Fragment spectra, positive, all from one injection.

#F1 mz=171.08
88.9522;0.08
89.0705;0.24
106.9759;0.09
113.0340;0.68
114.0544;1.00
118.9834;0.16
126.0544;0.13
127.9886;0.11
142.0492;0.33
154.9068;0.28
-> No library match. Formula: undetermined. It comes off at 44 s.

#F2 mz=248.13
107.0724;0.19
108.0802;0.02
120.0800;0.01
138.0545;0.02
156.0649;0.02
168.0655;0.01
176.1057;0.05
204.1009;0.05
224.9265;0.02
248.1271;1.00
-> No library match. Formula: undetermined. It comes off at 47 s.

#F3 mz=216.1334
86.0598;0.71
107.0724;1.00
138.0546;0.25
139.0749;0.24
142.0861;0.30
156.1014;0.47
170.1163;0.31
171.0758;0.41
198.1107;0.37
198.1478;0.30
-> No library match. Formula: undetermined. Low-mass fragments fit 171.0758 C7H11N2O3+, 170.1163 C9H16NO2+, 156.1014 C8H14NO2+, 142.0861 C7H12NO2+, 139.0749 C8H11O2+, 86.0598 C4H8NO+. It comes off at 52 s.

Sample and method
Source given for the study: environmental samples
Acquired on: Q Exactive
Study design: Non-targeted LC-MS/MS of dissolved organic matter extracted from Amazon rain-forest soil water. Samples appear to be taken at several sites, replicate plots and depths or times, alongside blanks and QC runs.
Sample metadata: extract: solid phase extraction (PPL), methanol; setting: Amazon rain-forest soil; method: C18 reverse phase, positive mode, Q Exactive; material: soil dissolved organic matter
Title: Soil DOM
Tags: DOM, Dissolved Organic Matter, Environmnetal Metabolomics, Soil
